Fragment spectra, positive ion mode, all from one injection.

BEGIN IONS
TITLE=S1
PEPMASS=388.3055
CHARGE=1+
388.3052 100 C21H42NO5+ (precursor)
130.0858 72 C6H12NO2+
314.2681 9 C18H36NO3+ (loss of C3H6O2)
230.1381 8 C11H20NO4+ (loss of C10H22O)
158.1170 7 C8H16NO2+
202.1070 3 C9H16NO4+ (loss of C12H26O)
383.9991 2
END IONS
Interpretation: Ion formula probably C21H42NO5+. Estimated probability 0.90. Observed at 8.5 min.

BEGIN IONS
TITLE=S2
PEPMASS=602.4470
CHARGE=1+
115.0746 100 C6H11O2+
97.0642 18 C6H9O+
59.0488 17 C3H7O+
117.0905 14 C6H13O2+
117.0546 11 C5H9O3+
155.1063 11 C9H15O2+
173.1171 11 C9H17O3+
129.0908 10 C7H13O2+
292.1301 8
334.2395 8
133.0856 8 C6H13O3+
99.0800 7 C6H11O+
69.0698 6 C5H9+
89.0592 6 C4H9O2+
END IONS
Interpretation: Ion formula probably C29H64NO11+. Estimated probability 0.71. Observed at 9.0 min.
Ranked candidates for C29H60O11 [M+NH4]+: CC(O)COC(C)COC(C)COC(C)COC(C)COC(C)COC(C)COC(C)COC(C)COCCO (in silico), p=0.06 | CC(CO)OCC(C)OCC(C)OCC(C)OCC(C)OCC(C)OCC(C)OCC(C)OCC(C)OCCO (in silico), p=0.05 | CCOCC(O)COC(C)COC(C)COC(C)COC(C)COC(C)COC(C)COC(C)COC(C)CO, p=0.04 | CC(O)COC(C)COC(C)COC(C)COC(C)COC(C)COC(C)COC(C)COC(C)COC(C)O (in silico), p=0.03 | not listed, p=0.82

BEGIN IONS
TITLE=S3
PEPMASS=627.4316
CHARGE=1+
145.0852 100 C7H13O3+
73.0642 60 C4H9O+
87.0431 5 C4H7O2+
117.0897 4
109.1003 4
95.0849 3
206.2450 3
323.3665 3
295.3151 2
59.0488 2
173.0946 2
121.1005 2
145.9048 2
427.1017 2
END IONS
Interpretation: Ion formula probably C31H63O12+. Another ion of the same compound would help confirm this. Estimated probability 0.81. Observed at 9.1 min.

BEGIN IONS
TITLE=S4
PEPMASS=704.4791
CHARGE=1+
117.0539 100 C5H9O3+
89.0590 40 C4H9O2+
133.0851 32 C6H13O3+
71.0849 16 C5H11+
177.1113 10 C8H17O4+
161.0801 10 C7H13O4+
85.1005 9 C6H13+
117.0902 9 C6H13O2+
184.0726 7
73.0642 6 C4H9O+
87.0434 6 C4H7O2+
59.0486 5 C3H7O+
57.0694 4
107.0696 4
END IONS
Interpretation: C33H70NO14+; most likely C33H66O14 as [M+NH4]+. No structure assigned. Likely class: Carboxylic acids and derivatives. Estimated probability 0.80. Observed at 9.2 min.
Ranked candidates for C33H66O14 [M+NH4]+: CCCCCCCCOCCOCCOCCOCCOCCOCCOCCOCCOCCOCCOCCOCCC(=O)O, p=0.14 | CCCCCCCCOCCOCCOCCOCCOCCOCCOCCOCCOCCOCCOCCOCC(=O)OC, p=0.06 | not listed, p=0.80

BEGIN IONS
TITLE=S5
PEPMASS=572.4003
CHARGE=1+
117.0541 100 C5H9O3+
89.0593 16 C4H9O2+
71.0851 11 C5H11+
161.0804 10 C7H13O4+
133.0859 7 C6H13O3+
177.1124 3
59.0493 3
201.1853 3
117.0913 3
73.0649 2
END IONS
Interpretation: [M+NH4]+ of C27H54O11; best candidate, uncertain: CCCCCCCCOCCOCCOCCOCCOCCOCCOCCOCCOCC(=O)OC. Likely class: Carboxylic acids and derivatives. Estimated probability 0.50. Observed at 9.2 min.
Ranked candidates for C27H54O11 [M+NH4]+: CCCCCCCCOCCOCCOCCOCCOCCOCCOCCOCCOCC(=O)OC, p=0.50 | not listed, p=0.50

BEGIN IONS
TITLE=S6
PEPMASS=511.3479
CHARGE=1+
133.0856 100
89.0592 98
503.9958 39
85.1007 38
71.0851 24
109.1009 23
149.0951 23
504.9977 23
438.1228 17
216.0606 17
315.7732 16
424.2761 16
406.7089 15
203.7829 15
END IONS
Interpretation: Ion formula C25H51O10+; adduct and structure open. Another ion of the same compound would help confirm this. Observed at 9.2 min.

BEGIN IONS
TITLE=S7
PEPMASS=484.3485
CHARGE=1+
117.0540 100 C5H9O3+ (piece *CCOCC(=O)OC)
89.0591 20 C4H9O2+
71.0850 11 C5H11+ (piece *CCCCC)
161.0802 11 C7H13O4+ (piece *CCOCCOCC(=O)OC)
133.0854 10 C6H13O3+
177.1115 5 C8H17O4+
201.1844 4
59.0487 4
117.0903 3
57.0701 3
157.1580 3
103.0748 2
END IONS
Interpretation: [M+NH4]+ of C23H46O9, probably CCCCCCCCOCCOCCOCCOCCOCCOCCOCC(=O)OC. Estimated probability 0.74. Observed at 9.3 min.
Ranked candidates for C23H46O9 [M+NH4]+: CCCCCCCCOCCOCCOCCOCCOCCOCCOCC(=O)OC, p=0.74 | not listed, p=0.26

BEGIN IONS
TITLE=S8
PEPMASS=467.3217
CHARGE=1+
89.0591 100 C4H9O2+
133.0852 80 C6H13O3+
85.1006 43 C6H13+
71.0850 27 C5H11+
455.9992 15
57.0701 12 C4H9+
177.1122 12 C8H17O4+
107.0700 8 C4H11O3+
99.1165 8 C7H15+
83.0854 7 C6H11+
95.0854 7 C7H11+
97.1012 6 C7H13+
435.2574 6
141.1634 6 C10H21+
END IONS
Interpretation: Ion formula probably C23H47O9+. Estimated probability 0.60. Observed at 9.3 min.

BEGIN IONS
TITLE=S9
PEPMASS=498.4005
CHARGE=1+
117.0540 100 C5H9O3+
59.0487 45 C3H7O+
173.1532 38 C10H21O2+
133.0851 31 C6H13O3+
115.1111 27 C7H15O+
89.0590 24 C4H9O2+
117.0905 22 C6H13O2+
161.0806 16 C7H13O4+
71.0854 13 C5H11+
85.1010 12 C6H13+
177.1118 11 C8H17O4+
481.0027 7
479.9960 6
466.1971 5
END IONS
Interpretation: C25H56NO8+; most likely C25H52O8 as [M+NH4]+. No structure assigned. A better scan would help confirm this. Estimated probability 0.90. Observed at 9.5 min.
Ranked candidates for C25H52O8 [M+NH4]+: CCCCOCC(C)OCC(C)OCC(C)OCC(C)OCC(C)OCC(C)OCC(C)O, p=0.34 | CCCCOC(C)COC(C)COC(C)COC(C)COC(C)COC(C)COC(C)CO, p=0.06 | CC(C)COC(C)COC(C)COC(C)COC(C)COC(C)COC(C)COC(C)CO, p=0.04 | CCC(C)OCC(C)OCC(C)OCC(C)OCC(C)OCC(C)OCC(C)OCC(C)O, p=0.03 | not listed, p=0.53

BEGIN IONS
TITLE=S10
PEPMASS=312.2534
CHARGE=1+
130.0858 100 C6H12NO2+ (loss of C12H22O)
70.0647 25 C4H8N+
252.2315 4 C16H30NO+ (loss of C2H4O2)
END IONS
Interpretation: Tentatively methyl (2S)-1-dodecanoylpyrrolidine-2-carboxylate, CCCCCCCCCCCC(=O)N1CCCC1C(=O)OC or a related isomer (C18H33NO3, [M+H]+). Likely class: Carboxylic acids and derivatives. Estimated probability 0.51. Observed at 10.1 min.

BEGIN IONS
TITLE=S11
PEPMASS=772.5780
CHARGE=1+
157.1214 100 C9H17O2+
57.0330 59 C3H5O+
115.0746 51 C6H11O2+
99.0797 43 C6H11O+
59.0487 27 C3H7O+
117.0903 24 C6H13O2+
81.0694 16 C6H9+
184.0721 10
101.0954 10 C6H13O+
97.0649 7 C6H9O+
648.8631 5
462.8124 5
714.8256 5
101.0586 5 C5H9O2+
END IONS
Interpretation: C39H82NO13+; most likely C39H78O13 as [M+NH4]+. No structure assigned. Estimated probability 0.80. Observed at 10.2 min.
Ranked candidates for C39H78O13 [M+NH4]+: C=CCOCC(C)OCC(C)OCC(C)OCC(C)OCC(C)OCC(C)OCC(C)OCC(C)OCC(C)OCC(C)OCC(C)OCC(C)O (in silico), p=0.13 | C=CCOC(C)COC(C)COC(C)COC(C)COC(C)COC(C)COC(C)COC(C)COC(C)COC(C)COC(C)COC(C)CO (in silico), p=0.06 | not listed, p=0.81

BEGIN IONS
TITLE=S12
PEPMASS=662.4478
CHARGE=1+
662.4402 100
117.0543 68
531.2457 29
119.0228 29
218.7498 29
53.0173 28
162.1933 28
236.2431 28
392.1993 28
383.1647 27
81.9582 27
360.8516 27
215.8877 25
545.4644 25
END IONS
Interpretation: Ion formula C34H64NO11+; adduct and structure open. A better scan would help confirm this. Observed at 10.2 min.

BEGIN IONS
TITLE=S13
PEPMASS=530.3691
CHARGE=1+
117.0539 100 C5H9O3+
291.2303 22 C19H31O2+
165.0906 16 C10H13O2+
247.2039 16 C17H27O+
161.0800 12 C7H13O4+
121.0638 9 C8H9O+
209.1166 7 C12H17O3+
71.0850 6 C5H11+
141.8550 4
307.9605 3
448.9525 3
284.3090 3
59.0486 3
345.1267 3
END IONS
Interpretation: Tentatively CCCCCCCCCc1ccc(OCCOCCOCCOCCOCCOCC(=O)OC)cc1 or a related isomer (C28H48O8, [M+NH4]+). Estimated probability 0.51. Observed at 10.3 min.
Ranked candidates for C28H48O8 [M+NH4]+: CCCCCCCCCc1ccc(OCCOCCOCCOCCOCCOCC(=O)OC)cc1, p=0.27 | CCCCCCC(C)(C)c1ccc(OCCOCCOCCOCCOCCOCC(=O)OC)cc1 (in silico), p=0.09 | not listed, p=0.64

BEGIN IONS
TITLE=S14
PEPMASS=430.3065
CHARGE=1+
120.0550 100 C6H6N3+
141.1267 35 C9H17O+
370.2728 32 C24H36NO2+ (loss of CH4N2O)
279.2307 23 C18H31O2+ (loss of C7H9N3O)
125.0957 19 C8H13O+
311.2924 15
203.1273 13
398.2747 13
81.0692 12 C6H9+
244.1319 11 C15H18NO2+ (loss of C10H22N2O)
123.1163 11 C9H15+
71.0850 10 C5H11+
230.1539 9
261.2196 9 C18H29O+ (loss of C7H11N3O2)
END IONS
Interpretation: C25H40N3O3+; most likely C25H39N3O3 as [M+H]+. No structure assigned. Estimated probability 0.82. Observed at 10.3 min.

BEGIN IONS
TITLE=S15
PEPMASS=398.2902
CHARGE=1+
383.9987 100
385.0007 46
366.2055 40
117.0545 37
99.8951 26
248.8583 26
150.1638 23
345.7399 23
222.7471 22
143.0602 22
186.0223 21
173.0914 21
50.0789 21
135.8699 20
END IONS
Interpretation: Ion formula probably C22H40NO5+. A better scan would help confirm this. Observed at 10.4 min.

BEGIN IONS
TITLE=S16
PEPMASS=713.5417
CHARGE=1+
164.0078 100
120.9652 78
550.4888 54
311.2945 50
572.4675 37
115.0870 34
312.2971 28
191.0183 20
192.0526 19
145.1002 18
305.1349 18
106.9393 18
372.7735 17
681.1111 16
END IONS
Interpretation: Ion formula probably C37H77O12+. A better scan would help confirm this. Observed at 10.5 min.

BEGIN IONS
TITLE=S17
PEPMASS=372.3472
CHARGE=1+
88.0751 100 C4H10NO+
312.2963 77
106.0854 32 C4H12NO2+
311.2924 27 C20H39O2+ (loss of C2H7NO)
89.0785 16
358.1212 13
359.1264 10
70.0650 6 C4H8N+
357.1145 6
356.1113 5
63.9062 4
61.9919 4
142.9200 4
END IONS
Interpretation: Likely N,N-bis(2-hydroxyethyl)octadecanamide, CCCCCCCCCCCCCCCCCC(=O)N(CCO)CCO or a close isomer (C22H45NO3, [M+H]+). Likely class: Fatty Acyls. A better scan would help confirm this. Estimated probability 0.73. Observed at 10.7 min.
Ranked candidates for C22H45NO3 [M+H]+: N,N-bis(2-hydroxyethyl)octadecanamide, CCCCCCCCCCCCCCCCCC(=O)N(CCO)CCO, p=0.73 | not listed, p=0.27

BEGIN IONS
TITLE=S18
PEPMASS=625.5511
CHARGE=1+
115.0859 100 C5H11N2O+
383.3250 61 C22H43N2O3+
366.2986 43 C22H40NO3+
351.2990 39 C21H39N2O2+
365.3151 39 C22H41N2O2+
547.2650 36
130.0856 20 C6H12NO2+
607.2848 20
70.0647 18 C4H8N+
401.3352 18 C22H45N2O4+
371.3252 17 C21H43N2O3+
333.2884 12 C21H37N2O+
173.0911 11 C7H13N2O3+
369.3102 11 C21H41N2O3+
END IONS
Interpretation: C37H73N2O5+; most likely C37H72N2O5 as [M+H]+. No structure assigned. Likely class: Carboxylic acids and derivatives. Estimated probability 0.97. Observed at 10.9 min.
Ranked candidates for C37H72N2O5 [M+H]+: Ornithine-containing lipid, CC(C)CCCCCCCCCCCC(=O)OC(CCCCCCCCCCCC(C)C)CC(=O)NC(CCCN)C(=O)O, p=0.07 | CCCCCCCCCCCCCCCC(=O)OC(CCCCCCCC)CCCCCCC(=O)NC(CCCN)C(=O)O, p=0.04 | not listed, p=0.89

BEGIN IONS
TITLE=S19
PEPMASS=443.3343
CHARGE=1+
443.3318 100 C23H48NaO6+ (precursor)
165.0907 1 C10H13O2+
117.0539 1 C5H9O3+
425.3403 1
END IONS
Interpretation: Ion formula probably C23H48NaO6+. Another ion of the same compound would help confirm this. Estimated probability 0.50. Observed at 11.2 min.

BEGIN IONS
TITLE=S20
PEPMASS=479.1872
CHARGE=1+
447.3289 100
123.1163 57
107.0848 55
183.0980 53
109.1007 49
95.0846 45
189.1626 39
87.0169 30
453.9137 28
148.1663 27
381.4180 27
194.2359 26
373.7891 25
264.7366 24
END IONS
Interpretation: Small ions: 123.1163 C9H15+, 109.1007 C8H13+, 107.0848 C8H11+, 95.0846 C7H11+. No formula scored well. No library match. Observed at 11.4 min.

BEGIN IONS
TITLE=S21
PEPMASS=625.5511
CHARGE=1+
115.0859 100 C5H11N2O+
383.3252 70 C22H43N2O3+
366.2983 58 C22H40NO3+
351.2987 44 C21H39N2O2+
365.3138 36 C22H41N2O2+
401.3351 26 C22H45N2O4+
130.0856 22 C6H12NO2+
70.0646 20 C4H8N+
371.3251 19 C21H43N2O3+
173.0914 17 C7H13N2O3+
369.3109 13
147.1125 13 C6H15N2O2+
333.2870 11
237.2201 11 C16H29O+
END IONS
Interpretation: C37H73N2O5+; most likely C37H72N2O5 as [M+H]+. No structure assigned. Likely class: Carboxylic acids and derivatives. Estimated probability 0.98. Observed at 11.5 min.
Ranked candidates for C37H72N2O5 [M+H]+: Ornithine-containing lipid, CC(C)CCCCCCCCCCCC(=O)OC(CCCCCCCCCCCC(C)C)CC(=O)NC(CCCN)C(=O)O, p=0.07 | CCCCCCCCCCCCCCCC(=O)OC(CCCCCCCC)CCCCCCC(=O)NC(CCCN)C(=O)O, p=0.04 | not listed, p=0.89

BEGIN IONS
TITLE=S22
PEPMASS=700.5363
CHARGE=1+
492.4747 100 C32H62NO2+
282.2778 39 C18H36NO+
264.2675 22 C18H34N+
228.2310 19 C14H30NO+
300.2884 14 C18H38NO2+
506.4924 11
104.9998 8
474.4649 7 C32H60NO+
510.4850 4 C32H64NO3+ (loss of C7H10O6)
248.8675 4
112.9283 3
382.1297 3
216.7498 3
431.1979 3
END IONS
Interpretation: Ion formula probably C39H74NO9+. Estimated probability 0.81. Observed at 11.5 min.

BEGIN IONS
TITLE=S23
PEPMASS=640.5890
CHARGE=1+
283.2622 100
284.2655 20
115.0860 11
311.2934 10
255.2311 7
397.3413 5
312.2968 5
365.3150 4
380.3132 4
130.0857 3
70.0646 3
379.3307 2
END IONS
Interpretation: Small ions: 115.0860 C5H11N2O+. Formula candidates: C39H78NO5+ (41% of fragment height). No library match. Observed at 11.6 min.

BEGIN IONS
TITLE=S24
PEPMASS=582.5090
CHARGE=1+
283.2619 100 C18H35O2+
255.2308 97 C16H31O2+
227.1991 16 C14H27O2+
326.3024 11
326.2666 7 C19H36NO3+
311.2924 7 C20H39O2+
256.2354 7
363.3707 7
565.2997 6
448.2740 6
65.9726 6
140.0542 6
410.2699 6
97.8714 6
END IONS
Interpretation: Ion formula probably C35H68NO5+. Estimated probability 0.78. Observed at 11.7 min.

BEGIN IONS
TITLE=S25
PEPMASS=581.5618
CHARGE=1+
282.2779 100 C18H36NO+
343.3303 19 C20H43N2O2+
581.5670 17
325.3203 15 C20H41N2O+
283.2586 10
326.3019 7
563.5522 6
283.2883 5
564.5350 4
340.3199 4
255.2308 4
88.0751 2
298.3078 2
END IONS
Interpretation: Tentatively CCCCCCCCCCCCCCCC(=O)NCCN(CCO)C(=O)CCCCCCCCCCCCCCC or a related isomer (C36H72N2O3, [M+H]+). Likely class: Fatty Acyls. Estimated probability 0.57. Observed at 11.8 min.
Ranked candidates for C36H72N2O3 [M+H]+: CCCCCCCCCCCCCCCC(=O)NCCN(CCO)C(=O)CCCCCCCCCCCCCCC, p=0.57 | not listed, p=0.43

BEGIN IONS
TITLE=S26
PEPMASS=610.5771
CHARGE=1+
283.2621 100 C18H35O2+
311.2931 8 C20H39O2+
255.2306 8 C16H31O2+
END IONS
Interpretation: Ion formula probably C38H76NO4+. A better scan would help confirm this. Estimated probability 0.83. Observed at 11.9 min.
Ranked candidates for C38H76NO4 [M]+: bis(2-hexadecanoyloxyethyl)-dimethylazanium, CCCCCCCCCCCCCCCC(=O)OCC[N+](C)(C)CCOC(=O)CCCCCCCCCCCCCCC, p=0.26 | not listed, p=0.74

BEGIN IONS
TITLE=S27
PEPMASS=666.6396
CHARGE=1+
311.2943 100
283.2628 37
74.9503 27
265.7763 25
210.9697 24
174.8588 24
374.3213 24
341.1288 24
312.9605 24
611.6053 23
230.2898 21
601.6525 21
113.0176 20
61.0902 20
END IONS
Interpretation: Ion formula probably C42H84NO4+. Observed at 11.9 min.

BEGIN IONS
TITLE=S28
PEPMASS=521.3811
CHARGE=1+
521.3802 100 C29H54NaO6+ (precursor)
377.2649 24 C21H38NaO4+ (loss of C8H16O2)
337.2339 20 C18H34NaO4+ (loss of C11H20O2)
405.2961 11 C23H42NaO4+ (loss of C6H12O2)
309.2027 9 C16H30NaO4+
378.2684 4
264.2678 3
265.2718 3
338.2373 2
406.2993 2
298.2746 1
81.0693 1 C6H9+
95.0852 1 C7H11+
256.2623 1
END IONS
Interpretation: C29H54NaO6+; most likely C29H54O6 as [M+Na]+. No structure assigned. Estimated probability 0.82. Observed at 12.0 min.

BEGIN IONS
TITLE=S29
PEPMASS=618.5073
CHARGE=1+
618.5032 100 C36H69NNaO5+ (precursor)
362.2652 19 C20H37NNaO3+
376.2809 10 C21H39NNaO3+
363.2687 7
283.2621 4 C18H35O2+
377.2842 3
284.2654 2
348.2491 2 C19H35NNaO3+
575.4731 2
84.0807 1 C5H10N+
576.4718 1
379.2230 1
END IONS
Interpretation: C36H69NNaO5+; most likely C36H69NO5 as [M+Na]+. No structure assigned. Likely class: Carboxylic acids and derivatives. Estimated probability 0.88. Observed at 12.1 min.
Ranked candidates for C36H69NO5 [M+Na]+: 2-(3-hexadecanoyloxyoctadecanoylamino)acetic acid, CCCCCCCCCCCCCCCC(=O)OC(CCCCCCCCCCCCCCC)CC(=O)NCC(=O)O, p=0.19 | not listed, p=0.81

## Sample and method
Source given for the study: environmental samples
Mass spectrometer: LTQ Orbitrap Elite
Study design: Coastal water and aerosol were sampled near a polluted river mouth and a reference pier to test whether coastal water pollution transfers to the air in sea spray aerosol. Non-targeted LC-MS/MS profiled dissolved organic matter in water and aerosol extracts from several sites.
Sample: latitude and longitude as deposited: 32.55 N, 117.08 W; method: LC-MS/MS positive mode, LTQ Orbitrap Elite; extract: PPL solid-phase extraction; setting: river water (Tijuana River); material: seawater or river water; site: Tijuana River
Project: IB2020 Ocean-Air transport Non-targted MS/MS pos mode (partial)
